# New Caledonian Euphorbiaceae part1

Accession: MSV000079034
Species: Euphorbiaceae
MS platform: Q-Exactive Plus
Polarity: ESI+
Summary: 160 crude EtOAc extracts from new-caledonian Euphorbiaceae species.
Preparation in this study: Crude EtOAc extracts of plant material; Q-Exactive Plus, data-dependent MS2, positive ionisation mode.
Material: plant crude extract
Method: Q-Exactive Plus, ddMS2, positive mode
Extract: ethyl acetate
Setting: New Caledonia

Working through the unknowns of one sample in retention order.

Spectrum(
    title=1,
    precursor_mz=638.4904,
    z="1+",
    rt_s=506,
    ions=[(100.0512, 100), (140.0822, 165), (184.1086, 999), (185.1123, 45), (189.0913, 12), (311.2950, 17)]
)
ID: Low-mass fragments fit 140.0822 C6H10N3O+. Formula: undetermined. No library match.

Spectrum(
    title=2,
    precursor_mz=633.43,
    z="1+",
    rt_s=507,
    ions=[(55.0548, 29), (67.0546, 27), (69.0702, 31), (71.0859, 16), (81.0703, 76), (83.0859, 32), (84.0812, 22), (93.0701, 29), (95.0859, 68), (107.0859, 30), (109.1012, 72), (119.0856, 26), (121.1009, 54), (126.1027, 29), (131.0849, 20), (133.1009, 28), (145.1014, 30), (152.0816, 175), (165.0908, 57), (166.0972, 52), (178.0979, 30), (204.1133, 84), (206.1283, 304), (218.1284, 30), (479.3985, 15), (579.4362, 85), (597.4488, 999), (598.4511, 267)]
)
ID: Low-mass fragments fit 166.0972 C8H12N3O+, 152.0816 C7H10N3O+, 121.1009 C9H13+, 109.1012 C8H13+, 95.0859 C7H11+, 81.0703 C6H9+. Formula: undetermined. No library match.

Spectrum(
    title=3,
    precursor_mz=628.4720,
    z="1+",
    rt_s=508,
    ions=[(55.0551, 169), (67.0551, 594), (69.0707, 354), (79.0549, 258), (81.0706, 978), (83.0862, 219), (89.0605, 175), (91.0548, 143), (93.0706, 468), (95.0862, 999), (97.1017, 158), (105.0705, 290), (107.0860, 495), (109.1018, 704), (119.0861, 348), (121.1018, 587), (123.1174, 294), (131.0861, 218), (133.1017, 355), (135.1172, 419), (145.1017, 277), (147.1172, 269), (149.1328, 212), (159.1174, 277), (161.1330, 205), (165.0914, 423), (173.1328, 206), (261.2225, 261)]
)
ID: Low-mass fragments fit 173.1328 C13H17+, 165.0914 C10H13O2+, 161.1330 C12H17+, 159.1174 C12H15+, 149.1328 C11H17+, 147.1172 C11H15+, 145.1017 C11H13+, 135.1172 C10H15+, 133.1017 C10H13+, 131.0861 C10H11+, 123.1174 C9H15+, 121.1018 C9H13+, 119.0861 C9H11+, 109.1018 C8H13+, 107.0860 C8H11+, 105.0705 C8H9+, 97.1017 C7H13+, 95.0862 C7H11+, 93.0706 C7H9+, 91.0548 C7H7+, 83.0862 C6H11+, 81.0706 C6H9+, 79.0549 C6H7+. Formula: undetermined. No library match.

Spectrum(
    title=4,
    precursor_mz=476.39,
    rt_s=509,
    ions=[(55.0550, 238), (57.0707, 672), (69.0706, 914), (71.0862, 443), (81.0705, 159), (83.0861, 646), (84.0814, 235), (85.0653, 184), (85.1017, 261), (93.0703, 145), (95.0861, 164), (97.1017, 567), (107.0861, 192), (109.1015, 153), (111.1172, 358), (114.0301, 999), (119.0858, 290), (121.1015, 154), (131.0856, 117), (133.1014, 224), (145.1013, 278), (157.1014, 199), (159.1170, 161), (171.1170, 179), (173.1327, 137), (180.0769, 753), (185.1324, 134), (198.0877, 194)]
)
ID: Low-mass fragments fit 173.1327 C13H17+, 171.1170 C13H15+, 159.1170 C12H15+, 157.1014 C12H13+, 145.1013 C11H13+, 133.1014 C10H13+, 131.0856 C10H11+, 121.1015 C9H13+, 119.0858 C9H11+, 111.1172 C8H15+, 109.1015 C8H13+, 107.0861 C8H11+, 97.1017 C7H13+, 95.0861 C7H11+, 93.0703 C7H9+, 85.1017 C6H13+, 85.0653 C5H9O+, 84.0814 C5H10N+, 83.0861 C6H11+, 81.0705 C6H9+, 71.0862 C5H11+, 69.0706 C5H9+. Formula: undetermined. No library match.

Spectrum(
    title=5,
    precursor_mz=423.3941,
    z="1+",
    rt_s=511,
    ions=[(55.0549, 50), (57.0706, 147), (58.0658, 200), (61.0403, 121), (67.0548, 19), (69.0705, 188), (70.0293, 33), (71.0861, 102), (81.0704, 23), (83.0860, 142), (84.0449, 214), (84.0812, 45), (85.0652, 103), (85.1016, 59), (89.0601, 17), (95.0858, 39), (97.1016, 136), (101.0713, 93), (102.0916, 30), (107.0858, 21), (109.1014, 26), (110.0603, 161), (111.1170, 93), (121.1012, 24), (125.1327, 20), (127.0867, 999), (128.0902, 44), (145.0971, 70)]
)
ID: Low-mass fragments fit 145.0971 C6H13N2O2+, 127.0867 C6H11N2O+, 111.1170 C8H15+, 110.0603 C6H8NO+, 101.0713 C4H9N2O+, 97.1016 C7H13+, 85.1016 C6H13+, 85.0652 C5H9O+, 84.0449 C4H6NO+, 83.0860 C6H11+, 71.0861 C5H11+, 69.0705 C5H9+. Formula: undetermined. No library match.

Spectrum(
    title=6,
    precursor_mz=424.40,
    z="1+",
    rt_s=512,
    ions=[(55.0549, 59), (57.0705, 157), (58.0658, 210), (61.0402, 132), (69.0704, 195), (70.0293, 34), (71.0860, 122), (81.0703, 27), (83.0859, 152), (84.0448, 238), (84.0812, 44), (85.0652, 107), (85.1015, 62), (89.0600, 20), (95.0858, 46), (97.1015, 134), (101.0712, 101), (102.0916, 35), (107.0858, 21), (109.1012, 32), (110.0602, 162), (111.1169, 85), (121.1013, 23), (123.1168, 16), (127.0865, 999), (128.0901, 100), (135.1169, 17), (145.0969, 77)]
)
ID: Low-mass fragments fit 145.0969 C6H13N2O2+, 127.0865 C6H11N2O+, 111.1169 C8H15+, 110.0602 C6H8NO+, 101.0712 C4H9N2O+, 97.1015 C7H13+, 85.1015 C6H13+, 85.0652 C5H9O+, 84.0448 C4H6NO+, 83.0859 C6H11+, 71.0860 C5H11+, 69.0704 C5H9+, 58.0658 C3H8N+, 57.0705 C4H9+, 55.0549 C4H7+. Formula: undetermined. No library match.

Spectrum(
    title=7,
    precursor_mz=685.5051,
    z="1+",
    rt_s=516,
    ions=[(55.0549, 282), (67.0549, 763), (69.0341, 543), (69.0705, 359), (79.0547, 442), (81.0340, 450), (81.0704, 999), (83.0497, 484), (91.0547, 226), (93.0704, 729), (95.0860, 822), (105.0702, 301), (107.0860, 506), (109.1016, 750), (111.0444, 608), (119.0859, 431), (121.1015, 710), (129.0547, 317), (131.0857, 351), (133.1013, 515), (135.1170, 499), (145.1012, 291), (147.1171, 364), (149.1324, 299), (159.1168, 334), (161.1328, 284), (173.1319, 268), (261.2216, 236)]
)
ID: Low-mass fragments fit 161.1328 C12H17+, 159.1168 C12H15+, 149.1324 C11H17+, 147.1171 C11H15+, 145.1012 C11H13+, 135.1170 C10H15+, 133.1013 C10H13+, 131.0857 C10H11+, 129.0547 C6H9O3+, 121.1015 C9H13+, 119.0859 C9H11+, 111.0444 C6H7O2+, 109.1016 C8H13+, 107.0860 C8H11+, 105.0702 C8H9+, 95.0860 C7H11+, 93.0704 C7H9+, 91.0547 C7H7+, 83.0497 C5H7O+, 81.0704 C6H9+, 81.0340 C5H5O+, 79.0547 C6H7+, 69.0705 C5H9+, 69.0341 C4H5O+, 67.0549 C5H7+. Formula: undetermined. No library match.

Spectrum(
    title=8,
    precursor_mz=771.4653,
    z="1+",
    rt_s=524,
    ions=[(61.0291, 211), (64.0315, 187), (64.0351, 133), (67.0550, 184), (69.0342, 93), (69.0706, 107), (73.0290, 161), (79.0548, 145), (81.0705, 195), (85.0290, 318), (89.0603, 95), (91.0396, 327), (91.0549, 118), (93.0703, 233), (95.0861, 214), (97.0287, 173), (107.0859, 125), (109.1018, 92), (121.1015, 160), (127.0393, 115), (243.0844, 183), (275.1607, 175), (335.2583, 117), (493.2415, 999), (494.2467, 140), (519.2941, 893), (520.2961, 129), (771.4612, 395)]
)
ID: Low-mass fragments fit 127.0393 C6H7O3+, 121.1015 C9H13+, 109.1018 C8H13+, 107.0859 C8H11+, 97.0287 C5H5O2+, 95.0861 C7H11+, 93.0703 C7H9+, 91.0549 C7H7+, 91.0396 C3H7O3+, 89.0603 C4H9O2+, 85.0290 C4H5O2+, 81.0705 C6H9+, 79.0548 C6H7+, 73.0290 C3H5O2+, 69.0706 C5H9+, 69.0342 C4H5O+. Formula: undetermined. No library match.
